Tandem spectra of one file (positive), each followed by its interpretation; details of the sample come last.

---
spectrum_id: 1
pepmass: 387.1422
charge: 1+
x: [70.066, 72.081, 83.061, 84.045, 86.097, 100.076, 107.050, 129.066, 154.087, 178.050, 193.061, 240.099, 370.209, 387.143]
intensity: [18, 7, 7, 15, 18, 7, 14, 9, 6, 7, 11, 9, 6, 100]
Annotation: Formula candidates: C17H19N6O5+, score 0.34. Fragments with one fitting formula: 154.087 C8H12NO2+, 129.066 C5H9N2O2+, 107.050 C7H7O+, 100.076 C5H10NO+, 86.097 C5H12N+, 84.045 C4H6NO+, 83.061 C4H7N2+, 72.081 C4H10N+, 70.066 C4H8N+. Possible markers: 86.097 (leucine or isoleucine immonium), 84.045 (glutamate or glutamine fragment), 70.066 (proline immonium). RT 1.5 min.

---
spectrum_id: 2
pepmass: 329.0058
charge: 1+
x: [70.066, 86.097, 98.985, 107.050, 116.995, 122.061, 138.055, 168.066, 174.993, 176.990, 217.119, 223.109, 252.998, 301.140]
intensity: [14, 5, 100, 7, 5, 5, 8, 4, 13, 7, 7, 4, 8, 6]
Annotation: Fragments with one fitting formula: 107.050 C7H7O+, 86.097 C5H12N+, 70.066 C4H8N+. RT 1.5 min.

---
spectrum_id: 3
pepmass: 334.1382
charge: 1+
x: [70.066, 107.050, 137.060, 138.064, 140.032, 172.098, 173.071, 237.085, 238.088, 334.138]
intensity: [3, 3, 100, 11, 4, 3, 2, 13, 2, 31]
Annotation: Best ion formula, uncertain: C14H21N3NaO5+. Estimated probability 0.51. RT 1.5 min.
Peaks: m/z 334.138 C14H21N3NaO5+ (precursor) | m/z 237.085 C9H14N2NaO4+ (loss of C5H7NO) | m/z 140.032 C4H7NNaO3+ | m/z 137.060 C8H9O2+

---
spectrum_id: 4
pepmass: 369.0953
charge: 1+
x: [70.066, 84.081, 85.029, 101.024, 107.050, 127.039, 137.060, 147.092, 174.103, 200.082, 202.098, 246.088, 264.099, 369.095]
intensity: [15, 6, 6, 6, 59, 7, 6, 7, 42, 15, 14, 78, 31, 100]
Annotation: Fragments with one fitting formula: 174.103 C10H12N3+, 127.039 C6H7O3+, 107.050 C7H7O+, 101.024 C4H5O3+, 85.029 C4H5O2+, 84.081 C5H10N+, 70.066 C4H8N+. Possible markers: 70.066 (proline immonium). RT 1.5 min.

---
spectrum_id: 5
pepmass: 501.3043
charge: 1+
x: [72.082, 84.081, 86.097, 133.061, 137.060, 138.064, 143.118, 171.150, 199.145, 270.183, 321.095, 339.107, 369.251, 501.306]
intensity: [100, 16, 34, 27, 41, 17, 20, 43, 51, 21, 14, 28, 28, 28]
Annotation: Formula candidates: C22H41N6O7+, score 0.18. Fragments with one fitting formula: 171.150 C9H19N2O+, 143.118 C7H15N2O+, 86.097 C5H12N+, 84.081 C5H10N+, 72.082 C4H10N+. Possible markers: 86.097 (leucine or isoleucine immonium), 84.081 (lysine or pipecolate immonium). RT 1.5 min.

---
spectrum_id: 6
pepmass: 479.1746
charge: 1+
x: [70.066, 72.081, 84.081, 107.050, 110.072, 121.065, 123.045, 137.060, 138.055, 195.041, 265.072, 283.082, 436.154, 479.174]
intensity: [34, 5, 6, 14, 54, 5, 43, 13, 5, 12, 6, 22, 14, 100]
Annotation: Formula candidates: C16H27N6O11+, score 0.13. Fragments with one fitting formula: 123.045 C7H7O2+, 121.065 C8H9O+, 110.072 C5H8N3+, 107.050 C7H7O+, 84.081 C5H10N+, 72.081 C4H10N+, 70.066 C4H8N+. Possible markers: 110.072 (histidine immonium), 70.066 (proline immonium). RT 1.6 min.

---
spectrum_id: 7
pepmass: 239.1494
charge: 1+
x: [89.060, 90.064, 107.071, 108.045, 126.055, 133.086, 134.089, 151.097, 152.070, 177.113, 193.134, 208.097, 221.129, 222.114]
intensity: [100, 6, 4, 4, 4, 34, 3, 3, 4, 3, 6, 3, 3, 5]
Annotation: [M+H]+ of C10H22O6; best candidate, uncertain: pentaethylene glycol, OCCOCCOCCOCCOCCO. Estimated probability 0.52. RT 1.6 min.
Candidates for C10H22O6 [M+H]+, with the chance of each: pentaethylene glycol, OCCOCCOCCOCCOCCO: 0.52 | none of these: 0.48
Peaks: m/z 133.086 C6H13O3+ | m/z 107.071 C4H11O3+ | m/z 89.060 C4H9O2+

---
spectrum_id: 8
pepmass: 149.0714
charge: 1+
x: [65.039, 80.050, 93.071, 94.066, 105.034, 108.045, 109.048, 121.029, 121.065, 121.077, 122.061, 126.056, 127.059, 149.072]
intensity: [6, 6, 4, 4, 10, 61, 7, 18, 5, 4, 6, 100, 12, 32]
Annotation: Best ion formula, uncertain: C8H9N2O+. RT 1.6 min.

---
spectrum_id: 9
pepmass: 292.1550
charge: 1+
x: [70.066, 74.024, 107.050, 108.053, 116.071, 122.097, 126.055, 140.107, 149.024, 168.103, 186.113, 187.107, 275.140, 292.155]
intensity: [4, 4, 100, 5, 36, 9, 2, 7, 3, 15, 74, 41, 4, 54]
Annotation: Ion C16H22NO4+, likely [M+H]+ of C16H21NO4; structure open. Class: Carboxylic acids and derivatives. Estimated probability 0.82. RT 1.6 min.
Peaks: m/z 292.155 C16H22NO4+ (precursor) | m/z 186.113 C9H16NO3+ | m/z 168.103 C9H14NO2+ | m/z 140.107 C8H14NO+ | m/z 122.097 C8H12N+ | m/z 116.071 C5H10NO2+ | m/z 107.050 C7H7O+

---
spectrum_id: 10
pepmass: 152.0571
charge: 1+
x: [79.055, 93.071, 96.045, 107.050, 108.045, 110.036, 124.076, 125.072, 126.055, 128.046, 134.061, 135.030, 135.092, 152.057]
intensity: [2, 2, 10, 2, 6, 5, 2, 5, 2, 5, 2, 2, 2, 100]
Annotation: Composition C5H6N5O+; not identified further. RT 1.6 min.

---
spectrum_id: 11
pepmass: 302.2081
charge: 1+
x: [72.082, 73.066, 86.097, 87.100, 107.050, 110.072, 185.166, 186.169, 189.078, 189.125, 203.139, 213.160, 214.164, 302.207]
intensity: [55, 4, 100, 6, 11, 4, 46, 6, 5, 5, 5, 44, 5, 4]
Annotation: [M+H]+ of C14H27N3O4; a weak lead is Ile-Val-Ala, CCC(C)C(N)C(=O)NC(C(=O)NC(C)C(=O)O)C(C)C or something close to it. Estimated probability 0.51. RT 1.6 min.
Candidates for C14H27N3O4 [M+H]+, with the chance of each: Ile-Val-Ala, CCC(C)C(N)C(=O)NC(C(=O)NC(C)C(=O)O)C(C)C: 0.12 | Val-Ile-Ala, CCC(C)C(NC(=O)C(N)C(C)C)C(=O)NC(C)C(=O)O: 0.04 | Leu-Val-Ala, CC(C)CC(N)C(=O)NC(C(=O)NC(C)C(=O)O)C(C)C: 0.03 | none of these: 0.81
Peaks: m/z 302.207 C14H28N3O4+ (precursor) | m/z 213.160 C11H21N2O2+ (loss of C3H7NO2) | m/z 203.139 C9H19N2O3+ (loss of C5H9NO) | m/z 189.125 C8H17N2O3+ | m/z 185.166 C10H21N2O+ | m/z 110.072 C5H8N3+ | m/z 107.050 C7H7O+ | m/z 86.097 C5H12N+ | m/z 72.082 C4H10N+

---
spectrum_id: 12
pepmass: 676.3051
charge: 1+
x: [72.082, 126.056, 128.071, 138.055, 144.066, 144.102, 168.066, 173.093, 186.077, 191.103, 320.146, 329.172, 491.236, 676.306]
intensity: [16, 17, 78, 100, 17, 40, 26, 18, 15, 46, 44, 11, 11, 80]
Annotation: Ion C28H46N5O14+, likely [M+H]+ of C28H45N5O14; structure open. Estimated probability 0.71. RT 1.6 min.
Candidates for C28H45N5O14 [M+H]+, with the chance of each: CC(=O)NC1C2OCC(O2)C(O)C1OC(C)C(=O)NC(C(=O)NC(CCC(=O)NC(CCCC(N)C(=O)O)C(=O)O)C(=O)O)C(C)C (in silico): 0.12 | none of these: 0.88
Peaks: m/z 676.306 C28H46N5O14+ (precursor) | m/z 329.172 C15H25N2O6+ | m/z 320.146 C12H22N3O7+ | m/z 191.103 C7H15N2O4+ | m/z 186.077 C8H12NO4+ | m/z 173.093 C7H13N2O3+ | m/z 168.066 C8H10NO3+ | m/z 144.102 C7H14NO2+ | m/z 144.066 C6H10NO3+ | m/z 138.055 C7H8NO2+ | m/z 128.071 C6H10NO2+ | m/z 126.056 C6H8NO2+ | m/z 72.082 C4H10N+

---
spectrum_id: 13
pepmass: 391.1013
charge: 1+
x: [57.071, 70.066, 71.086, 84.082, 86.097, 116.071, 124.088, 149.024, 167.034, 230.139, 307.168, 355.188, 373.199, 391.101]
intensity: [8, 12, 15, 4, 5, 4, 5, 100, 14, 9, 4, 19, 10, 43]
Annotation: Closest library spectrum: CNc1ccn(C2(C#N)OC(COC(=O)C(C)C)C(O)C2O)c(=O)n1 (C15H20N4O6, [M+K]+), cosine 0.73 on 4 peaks; too weak to name it. Fragments with one fitting formula: 149.024 C8H5O3+, 124.088 C6H10N3+, 86.097 C5H12N+, 71.086 C5H11+, 70.066 C4H8N+. Possible markers: 149.024 (phthalate). RT 1.6 min.

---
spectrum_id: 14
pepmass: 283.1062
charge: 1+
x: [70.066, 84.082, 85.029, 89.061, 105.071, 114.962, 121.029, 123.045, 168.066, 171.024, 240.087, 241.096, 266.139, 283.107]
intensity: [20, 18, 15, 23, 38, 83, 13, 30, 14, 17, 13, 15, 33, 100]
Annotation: Best ion formula, uncertain: C14H16N2NaO3+. This spectrum alone may not be enough to confirm it. Estimated probability 0.75. RT 1.6 min.
Candidates for C14H16N2O3 [M+Na]+, with the chance of each: cyclo(tyrosyl-prolyl), O=C1NC(Cc2ccc(O)cc2)C(=O)N2CCCC12: 0.22 | cyclo(Phe-4-Hyp), O=C1C(Cc2ccccc2)N=C(O)C2CC(O)CN12: 0.07 | none of these: 0.71
Peaks: m/z 283.107 C14H16N2NaO3+ (precursor) | m/z 241.096 C12H14N2NaO2+ (loss of C2H2O) | m/z 168.066 C8H10NO3+ | m/z 123.045 C7H7O2+ | m/z 121.029 C7H5O2+ | m/z 105.071 C8H9+ | m/z 85.029 C4H5O2+ | m/z 84.082 C5H10N+ | m/z 70.066 C4H8N+

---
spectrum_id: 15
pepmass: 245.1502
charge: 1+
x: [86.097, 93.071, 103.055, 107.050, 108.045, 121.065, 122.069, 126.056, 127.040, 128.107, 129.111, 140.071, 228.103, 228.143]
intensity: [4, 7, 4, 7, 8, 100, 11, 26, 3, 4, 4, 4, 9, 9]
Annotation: Best ion formula, uncertain: C11H21N2O4+. Estimated probability 0.87. RT 1.6 min.
Peaks: m/z 140.071 C7H10NO2+ | m/z 128.107 C7H14NO+ | m/z 126.056 C6H8NO2+ | m/z 121.065 C8H9O+ | m/z 108.045 C6H6NO+ | m/z 107.050 C7H7O+ | m/z 93.071 C7H9+ | m/z 86.097 C5H12N+

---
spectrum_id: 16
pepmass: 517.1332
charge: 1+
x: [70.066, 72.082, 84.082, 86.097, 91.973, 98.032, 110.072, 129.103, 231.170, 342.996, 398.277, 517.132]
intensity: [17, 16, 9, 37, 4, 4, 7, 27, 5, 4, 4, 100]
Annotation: Fragments with one fitting formula: 129.103 C6H13N2O+, 110.072 C5H8N3+, 86.097 C5H12N+, 84.082 C5H10N+, 72.082 C4H10N+, 70.066 C4H8N+. Possible markers: 110.072 (histidine immonium), 86.097 (leucine or isoleucine immonium), 84.082 (lysine or pipecolate immonium). RT 1.6 min.

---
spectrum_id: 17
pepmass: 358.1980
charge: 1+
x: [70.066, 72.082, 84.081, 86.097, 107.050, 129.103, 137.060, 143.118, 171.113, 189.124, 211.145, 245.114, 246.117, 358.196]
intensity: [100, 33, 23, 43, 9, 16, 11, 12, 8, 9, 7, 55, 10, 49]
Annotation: [M+H]+ of C16H27N3O6; a weak lead is Ile-Pro-Glu, CCC(C)C(N)C(=O)N1CCCC1C(=O)NC(CCC(=O)O)C(=O)O or something close to it. Estimated probability 0.50. RT 1.6 min.
Candidates for C16H27N3O6 [M+H]+, with the chance of each: Ile-Pro-Glu, CCC(C)C(N)C(=O)N1CCCC1C(=O)NC(CCC(=O)O)C(=O)O: 0.08 | Leu-Pro-Glu, CC(C)CC(N)C(=O)N1CCCC1C(=O)NC(CCC(=O)O)C(=O)O: 0.04 | none of these: 0.88
Peaks: m/z 358.196 C16H28N3O6+ (precursor) | m/z 245.114 C10H17N2O5+ | m/z 211.145 C11H19N2O2+ | m/z 189.124 C8H17N2O3+ | m/z 171.113 C8H15N2O2+ | m/z 143.118 C7H15N2O+ | m/z 137.060 C8H9O2+ | m/z 129.103 C6H13N2O+ | m/z 107.050 C7H7O+ | m/z 86.097 C5H12N+ | m/z 84.081 C5H10N+ | m/z 72.082 C4H10N+ | m/z 70.066 C4H8N+

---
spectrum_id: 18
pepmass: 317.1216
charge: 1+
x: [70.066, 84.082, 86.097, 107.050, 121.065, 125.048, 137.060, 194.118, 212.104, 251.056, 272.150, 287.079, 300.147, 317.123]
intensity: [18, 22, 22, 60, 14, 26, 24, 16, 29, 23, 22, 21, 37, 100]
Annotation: Fragments with one fitting formula: 121.065 C8H9O+, 107.050 C7H7O+, 86.097 C5H12N+, 84.082 C5H10N+, 70.066 C4H8N+. Possible markers: 86.097 (leucine or isoleucine immonium), 84.082 (lysine or pipecolate immonium), 70.066 (proline immonium). RT 1.6 min.

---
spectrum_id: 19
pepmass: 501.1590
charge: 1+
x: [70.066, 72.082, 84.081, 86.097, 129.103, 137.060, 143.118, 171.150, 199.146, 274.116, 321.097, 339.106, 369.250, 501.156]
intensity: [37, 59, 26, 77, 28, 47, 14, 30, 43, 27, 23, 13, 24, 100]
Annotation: Precursor loses C6H12O6 to 321.097. Fragments with one fitting formula: 171.150 C9H19N2O+, 143.118 C7H15N2O+, 129.103 C6H13N2O+, 86.097 C5H12N+, 84.081 C5H10N+, 72.082 C4H10N+, 70.066 C4H8N+. Possible markers: 86.097 (leucine or isoleucine immonium), 84.081 (lysine or pipecolate immonium), 70.066 (proline immonium). RT 1.6 min.

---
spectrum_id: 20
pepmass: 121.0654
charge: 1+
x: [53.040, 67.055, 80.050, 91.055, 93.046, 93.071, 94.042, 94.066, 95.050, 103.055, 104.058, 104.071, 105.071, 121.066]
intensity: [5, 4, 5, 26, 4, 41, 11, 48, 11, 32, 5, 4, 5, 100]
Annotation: Composition C8H9O+; not identified further. May be an in-source fragment. Estimated probability 1.00. RT 1.6 min.
Peaks: m/z 121.066 C8H9O+ (precursor) | m/z 103.055 C8H7+ (loss of H2O) | m/z 95.050 C6H7O+ (loss of C2H2) | m/z 94.042 C6H6O+• | m/z 93.071 C7H9+ (loss of CO) | m/z 91.055 C7H7+ (loss of CH2O) | m/z 67.055 C5H7+ (loss of C3H2O) | m/z 53.040 C4H5+ (loss of C4H4O)

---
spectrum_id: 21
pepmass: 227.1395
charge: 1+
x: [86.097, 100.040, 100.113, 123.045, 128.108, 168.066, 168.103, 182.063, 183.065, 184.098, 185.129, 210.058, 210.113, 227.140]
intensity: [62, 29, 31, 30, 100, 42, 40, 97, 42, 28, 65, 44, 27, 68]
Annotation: Ion C11H19N2O3+, likely [M+H]+ of C11H18N2O3; structure open. Estimated probability 0.80. RT 1.6 min.
Peaks: m/z 227.140 C11H19N2O3+ (precursor) | m/z 185.129 C9H17N2O2+ (loss of C2H2O) | m/z 184.098 C9H14NO3+ (loss of C2H5N) | m/z 168.103 C9H14NO2+ (loss of C2H5NO) | m/z 168.066 C8H10NO3+ (loss of C3H9N) | m/z 128.108 C7H14NO+ (loss of C4H5NO2) | m/z 123.045 C7H7O2+ | m/z 100.113 C6H14N+ | m/z 100.040 C4H6NO2+ | m/z 86.097 C5H12N+

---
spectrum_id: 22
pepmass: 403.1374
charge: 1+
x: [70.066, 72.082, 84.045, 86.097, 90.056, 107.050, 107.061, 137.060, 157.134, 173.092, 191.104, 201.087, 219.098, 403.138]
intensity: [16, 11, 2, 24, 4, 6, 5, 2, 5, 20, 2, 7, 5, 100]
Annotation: Fragments with one fitting formula: 157.134 C8H17N2O+, 107.061 C6H7N2+, 107.050 C7H7O+, 90.056 C3H8NO2+, 86.097 C5H12N+, 84.045 C4H6NO+, 70.066 C4H8N+. Possible markers: 86.097 (leucine or isoleucine immonium), 70.066 (proline immonium). RT 1.6 min.

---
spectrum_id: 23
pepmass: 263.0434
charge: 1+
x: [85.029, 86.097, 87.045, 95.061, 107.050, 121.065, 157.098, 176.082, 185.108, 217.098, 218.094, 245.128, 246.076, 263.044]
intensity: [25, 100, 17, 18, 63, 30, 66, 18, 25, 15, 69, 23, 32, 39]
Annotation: Fragments with one fitting formula: 107.050 C7H7O+, 95.061 C5H7N2+, 87.045 C4H7O2+, 85.029 C4H5O2+. RT 1.6 min.

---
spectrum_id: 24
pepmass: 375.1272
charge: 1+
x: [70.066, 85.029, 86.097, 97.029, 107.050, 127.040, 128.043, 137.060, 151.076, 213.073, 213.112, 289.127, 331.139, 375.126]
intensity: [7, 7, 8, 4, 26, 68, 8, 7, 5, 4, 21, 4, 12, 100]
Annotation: Precursor loses CO2 to 331.139. Fragments with one fitting formula: 127.040 C6H7O3+, 107.050 C7H7O+, 97.029 C5H5O2+, 86.097 C5H12N+, 85.029 C4H5O2+, 70.066 C4H8N+. RT 1.7 min.

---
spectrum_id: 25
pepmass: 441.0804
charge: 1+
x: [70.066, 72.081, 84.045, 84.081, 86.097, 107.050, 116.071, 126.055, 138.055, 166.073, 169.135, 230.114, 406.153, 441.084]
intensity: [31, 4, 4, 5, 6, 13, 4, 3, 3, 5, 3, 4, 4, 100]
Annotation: Formula candidates: C18H21N2O7S2+, score 0.08. Fragments with one fitting formula: 169.135 C9H17N2O+, 166.073 C6H8N5O+, 126.055 C6H8NO2+, 116.071 C5H10NO2+, 107.050 C7H7O+, 86.097 C5H12N+, 84.081 C5H10N+, 84.045 C4H6NO+, 72.081 C4H10N+, 70.066 C4H8N+. Possible markers: 86.097 (leucine or isoleucine immonium), 84.081 (lysine or pipecolate immonium), 70.066 (proline immonium). RT 1.7 min.

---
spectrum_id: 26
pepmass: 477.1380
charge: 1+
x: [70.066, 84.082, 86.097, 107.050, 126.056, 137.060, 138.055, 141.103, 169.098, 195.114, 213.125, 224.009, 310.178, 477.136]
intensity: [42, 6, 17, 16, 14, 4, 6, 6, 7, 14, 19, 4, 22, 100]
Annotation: Fragments with one fitting formula: 169.098 C8H13N2O2+, 141.103 C7H13N2O+, 138.055 C7H8NO2+, 126.056 C6H8NO2+, 107.050 C7H7O+, 86.097 C5H12N+, 84.082 C5H10N+. Possible markers: 86.097 (leucine or isoleucine immonium). RT 1.7 min.

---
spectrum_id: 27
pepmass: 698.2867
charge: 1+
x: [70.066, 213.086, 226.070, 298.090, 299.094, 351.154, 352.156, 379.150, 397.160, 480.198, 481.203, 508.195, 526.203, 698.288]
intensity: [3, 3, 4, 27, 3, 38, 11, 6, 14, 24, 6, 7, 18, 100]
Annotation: Best ion formula, uncertain: C28H45N5NaO14+. Another ion of the same compound would help confirm this. Estimated probability 0.70. RT 1.7 min.
Peaks: m/z 698.288 C28H45N5NaO14+ (precursor) | m/z 480.198 C20H31N3NaO9+ | m/z 397.160 C16H26N2NaO8+ | m/z 379.150 C16H24N2NaO7+ | m/z 298.090 C8H16N3O9+ | m/z 226.070 C8H13NNaO5+ | m/z 213.086 C7H14N2NaO4+ | m/z 70.066 C4H8N+

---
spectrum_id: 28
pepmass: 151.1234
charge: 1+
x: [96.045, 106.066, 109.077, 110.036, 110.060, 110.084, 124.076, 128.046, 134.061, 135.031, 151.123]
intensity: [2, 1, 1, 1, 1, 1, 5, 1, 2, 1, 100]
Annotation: Best ion formula, uncertain: C9H15N2+. This spectrum alone may not be enough to confirm it. RT 1.7 min.

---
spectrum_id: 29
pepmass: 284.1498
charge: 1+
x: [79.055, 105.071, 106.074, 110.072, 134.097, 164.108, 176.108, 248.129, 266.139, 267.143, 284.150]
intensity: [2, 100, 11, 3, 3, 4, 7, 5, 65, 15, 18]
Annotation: [M+H]+ of C14H21NO5; a weak lead is 3,4,5,6-tetrahydroxy-2-(2-phenylethylamino)hexanal, O=CC(NCCc1ccccc1)C(O)C(O)C(O)CO or something close to it. Estimated probability 0.54. RT 1.7 min.
Candidates for C14H21NO5 [M+H]+, with the chance of each: 3,4,5,6-tetrahydroxy-2-(2-phenylethylamino)hexanal, O=CC(NCCc1ccccc1)C(O)C(O)C(O)CO: 0.10 | OCC1OC(O)C(NCCc2ccccc2)C(O)C1O (in silico): 0.04 | none of these: 0.86
Peaks: m/z 284.150 C14H22NO5+ (precursor) | m/z 266.139 C14H20NO4+ (loss of H2O) | m/z 248.129 C14H18NO3+ (loss of 2 H2O) | m/z 176.108 C11H14NO+ | m/z 105.071 C8H9+

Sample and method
Sample origin: Cyrtopodium glutiniferum
Acquired on: Q Exactive Plus
Preparation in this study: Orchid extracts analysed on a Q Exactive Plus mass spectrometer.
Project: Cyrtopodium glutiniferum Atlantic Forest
